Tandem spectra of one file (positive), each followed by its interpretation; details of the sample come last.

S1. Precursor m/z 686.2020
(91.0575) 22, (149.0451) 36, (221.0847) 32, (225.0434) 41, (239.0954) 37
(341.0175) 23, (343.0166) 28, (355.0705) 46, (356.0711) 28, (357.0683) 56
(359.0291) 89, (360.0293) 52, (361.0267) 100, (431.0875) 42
Likely siloxane background ion. RT 21.9 min.

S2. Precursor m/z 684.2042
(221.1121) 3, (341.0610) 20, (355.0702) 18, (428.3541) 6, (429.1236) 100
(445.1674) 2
Likely siloxane background ion. A better scan would help confirm this. RT 22.0 min.

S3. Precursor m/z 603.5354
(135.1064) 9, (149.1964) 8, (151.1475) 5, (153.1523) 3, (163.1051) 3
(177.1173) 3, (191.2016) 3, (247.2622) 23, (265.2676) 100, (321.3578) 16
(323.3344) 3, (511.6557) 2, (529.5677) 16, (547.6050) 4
Tentative composition C39H71O4+. Some main peaks are unassigned, so the spectrum may be mixed. RT 21.2 min.

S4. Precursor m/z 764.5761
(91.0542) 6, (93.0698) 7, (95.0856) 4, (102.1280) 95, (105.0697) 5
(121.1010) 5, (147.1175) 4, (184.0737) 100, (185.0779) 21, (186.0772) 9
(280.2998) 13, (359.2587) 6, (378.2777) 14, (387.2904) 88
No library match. Formula: undetermined. Small ions: 121.1010 C9H13+, 102.1280 C6H16N+, 93.0698 C7H9+, 91.0542 C7H7+. RT 21.4 min.

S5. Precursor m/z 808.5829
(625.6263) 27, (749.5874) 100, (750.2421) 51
The ion is C44H84NNaO8P+. A better scan would help confirm this. RT 20.8 min.

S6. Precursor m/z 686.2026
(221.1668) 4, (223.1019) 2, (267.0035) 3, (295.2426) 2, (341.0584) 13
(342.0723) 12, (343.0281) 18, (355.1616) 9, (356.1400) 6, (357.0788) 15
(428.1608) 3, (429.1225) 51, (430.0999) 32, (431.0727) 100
Likely siloxane background ion. A better scan would help confirm this. RT 22.0 min.

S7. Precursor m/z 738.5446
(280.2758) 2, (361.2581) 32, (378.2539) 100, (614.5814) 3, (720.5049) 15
Tentatively the lipid PC 34:3 (C42H78NO8P, [M+H-H2O]+). RT 21.3 min.

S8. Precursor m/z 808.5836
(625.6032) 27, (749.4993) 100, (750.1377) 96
Tentative composition C44H84NNaO8P+. A better scan would help confirm this. RT 20.9 min.

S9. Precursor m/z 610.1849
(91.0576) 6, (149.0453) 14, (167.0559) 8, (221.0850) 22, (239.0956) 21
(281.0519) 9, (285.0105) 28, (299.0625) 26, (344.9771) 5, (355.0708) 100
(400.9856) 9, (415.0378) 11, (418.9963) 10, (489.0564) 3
Likely siloxane background ion. RT 20.6 min.

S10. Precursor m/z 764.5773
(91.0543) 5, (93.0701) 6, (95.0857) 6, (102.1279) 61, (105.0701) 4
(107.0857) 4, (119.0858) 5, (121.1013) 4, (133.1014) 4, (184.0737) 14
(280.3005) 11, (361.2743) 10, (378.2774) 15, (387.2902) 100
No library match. Formula: undetermined. Small ions: 119.0858 C9H11+, 102.1279 C6H16N+, 95.0857 C7H11+, 93.0701 C7H9+. RT 21.3 min.

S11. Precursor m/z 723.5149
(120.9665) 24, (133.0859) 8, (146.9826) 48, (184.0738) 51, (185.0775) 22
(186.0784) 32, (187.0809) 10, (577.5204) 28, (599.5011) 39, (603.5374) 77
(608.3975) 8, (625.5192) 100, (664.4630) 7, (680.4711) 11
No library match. Formula: undetermined. Small ions: 133.0859 C6H13O3+. RT 21.4 min.

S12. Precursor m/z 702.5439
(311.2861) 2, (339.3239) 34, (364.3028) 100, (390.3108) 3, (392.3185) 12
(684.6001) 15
The ion is C39H77NO7P+. A better scan would help confirm this. RT 22.0 min.

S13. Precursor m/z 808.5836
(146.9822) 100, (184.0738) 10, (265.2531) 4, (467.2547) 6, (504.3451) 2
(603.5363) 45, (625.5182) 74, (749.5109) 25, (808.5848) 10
Tentatively the lipid PC 36:2 (C44H84NO8P, [M+Na]+). A better scan would help confirm this. RT 20.9 min.
Assigned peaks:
- 146.9822 = C2H5NaO4P+
- 467.2547 = C23H41NaO6P+
- 603.5363 = C39H71O4+
- 749.5109 = C41H75NaO8P+ (loss of C3H9N)
- 808.5848 = C44H84NNaO8P+ (precursor)

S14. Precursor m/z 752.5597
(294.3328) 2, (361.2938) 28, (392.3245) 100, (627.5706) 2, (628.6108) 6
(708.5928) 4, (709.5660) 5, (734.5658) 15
Tentative composition C43H79NO7P+. A better scan would help confirm this. Some main peaks are unassigned, so the spectrum may be mixed. RT 22.1 min.

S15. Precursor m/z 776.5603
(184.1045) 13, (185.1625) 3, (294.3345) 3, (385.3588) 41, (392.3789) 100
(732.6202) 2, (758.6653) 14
The ion is C45H79NO7P+. A better scan would help confirm this. Some main peaks are unassigned, so the spectrum may be mixed. RT 21.6 min.

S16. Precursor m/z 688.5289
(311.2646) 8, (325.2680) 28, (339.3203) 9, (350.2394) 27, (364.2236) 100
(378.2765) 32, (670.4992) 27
Tentative composition C38H75NO7P+. A better scan would help confirm this. RT 21.1 min.

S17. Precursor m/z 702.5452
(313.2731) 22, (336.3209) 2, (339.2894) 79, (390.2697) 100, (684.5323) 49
The ion is C39H77NO7P+. Likely class: Glycerophospholipids. RT 21.8 min.
Assigned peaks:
- 339.2894 = C21H39O3+
- 684.5323 = C39H75NO6P+ (loss of H2O)

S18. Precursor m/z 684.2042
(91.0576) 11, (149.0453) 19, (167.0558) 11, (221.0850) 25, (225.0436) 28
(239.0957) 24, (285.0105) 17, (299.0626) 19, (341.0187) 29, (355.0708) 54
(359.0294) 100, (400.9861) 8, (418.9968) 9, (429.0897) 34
Likely siloxane background ion. RT 22.0 min.

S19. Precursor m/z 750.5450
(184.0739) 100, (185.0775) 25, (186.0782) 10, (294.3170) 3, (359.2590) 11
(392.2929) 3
Tentative composition C43H77NO7P+. Likely class: Glycerophospholipids. RT 21.0 min.
Assigned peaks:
- 184.0739 = C5H15NO4P+
- 359.2590 = C23H35O3+

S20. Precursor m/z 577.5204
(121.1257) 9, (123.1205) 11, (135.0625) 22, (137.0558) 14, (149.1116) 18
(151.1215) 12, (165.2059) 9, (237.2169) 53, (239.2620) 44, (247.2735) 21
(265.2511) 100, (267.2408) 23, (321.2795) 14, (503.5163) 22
Tentative composition C37H69O4+. Some main peaks are unassigned, so the spectrum may be mixed. RT 21.1 min.

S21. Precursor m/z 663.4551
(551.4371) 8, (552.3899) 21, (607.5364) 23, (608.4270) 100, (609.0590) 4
The ion is C42H64O4P+. A better scan would help confirm this. RT 21.4 min.

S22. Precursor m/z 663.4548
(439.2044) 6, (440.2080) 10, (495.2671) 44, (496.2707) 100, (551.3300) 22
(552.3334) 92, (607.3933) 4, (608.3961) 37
Likely Tris(2,4-di-tert-butylphenyl)phosphate, CC(C)(C)c1ccc(OP(=O)(Oc2ccc(C(C)(C)C)cc2C(C)(C)C)Oc2ccc(C(C)(C)C)cc2C(C)(C)C)c(C(C)(C)C)c1 (C42H63O4P, [M+H]+). RT 21.3 min.

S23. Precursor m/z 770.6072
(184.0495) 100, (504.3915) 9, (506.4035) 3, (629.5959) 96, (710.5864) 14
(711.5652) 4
Tentative composition C44H85NO7P+. A better scan would help confirm this. RT 21.6 min.
Assigned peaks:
- 710.5864 = C42H81NO5P+ (loss of C2H4O2)

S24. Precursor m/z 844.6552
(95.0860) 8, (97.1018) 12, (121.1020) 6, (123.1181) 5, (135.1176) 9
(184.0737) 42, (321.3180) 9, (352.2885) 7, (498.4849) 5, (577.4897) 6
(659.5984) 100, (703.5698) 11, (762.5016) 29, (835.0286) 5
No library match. Formula: undetermined. Small ions: 135.1176 C10H15+, 97.1018 C7H13+, 95.0860 C7H11+. RT 21.1 min.

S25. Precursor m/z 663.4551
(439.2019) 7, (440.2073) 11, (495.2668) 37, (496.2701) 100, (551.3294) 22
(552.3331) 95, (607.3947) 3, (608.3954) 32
Likely Tris(2,4-di-tert-butylphenyl)phosphate, CC(C)(C)c1ccc(OP(=O)(Oc2ccc(C(C)(C)C)cc2C(C)(C)C)Oc2ccc(C(C)(C)C)cc2C(C)(C)C)c(C(C)(C)C)c1 (C42H63O4P, [M+H]+). RT 21.4 min.

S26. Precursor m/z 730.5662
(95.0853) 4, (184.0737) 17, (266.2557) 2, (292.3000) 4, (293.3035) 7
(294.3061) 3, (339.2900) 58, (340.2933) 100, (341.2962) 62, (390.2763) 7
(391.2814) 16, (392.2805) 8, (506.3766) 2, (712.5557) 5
Tentative composition C41H79NO7P+. The selected precursor is its M+2 isotope peak. RT 22.0 min.

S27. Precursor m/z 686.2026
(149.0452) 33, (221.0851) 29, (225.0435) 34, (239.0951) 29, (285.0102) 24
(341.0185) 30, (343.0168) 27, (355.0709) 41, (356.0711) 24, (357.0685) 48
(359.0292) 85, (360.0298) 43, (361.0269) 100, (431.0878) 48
Likely siloxane background ion. RT 22.0 min.

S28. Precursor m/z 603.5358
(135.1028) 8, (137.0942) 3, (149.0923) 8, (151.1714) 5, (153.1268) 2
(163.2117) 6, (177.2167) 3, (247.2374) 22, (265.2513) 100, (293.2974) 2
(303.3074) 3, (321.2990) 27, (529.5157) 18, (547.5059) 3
Tentative composition C39H71O4+. RT 21.1 min.

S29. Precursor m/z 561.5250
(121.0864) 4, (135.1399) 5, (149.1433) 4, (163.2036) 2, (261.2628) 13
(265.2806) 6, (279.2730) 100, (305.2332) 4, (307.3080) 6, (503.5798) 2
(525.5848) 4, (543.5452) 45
Tentative composition C37H69O3+. A better scan would help confirm this. Some main peaks are unassigned, so the spectrum may be mixed. RT 21.9 min.

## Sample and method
Sample origin: Homo sapiens
MS platform: LTQ Orbitrap Velos
Preparation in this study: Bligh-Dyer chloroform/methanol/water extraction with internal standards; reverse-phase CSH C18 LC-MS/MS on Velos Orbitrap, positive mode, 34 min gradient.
Treatment: viral protein NSP1 plasmid
Material: cells
Strain: HEK293T
Time: 48 h
Dataset: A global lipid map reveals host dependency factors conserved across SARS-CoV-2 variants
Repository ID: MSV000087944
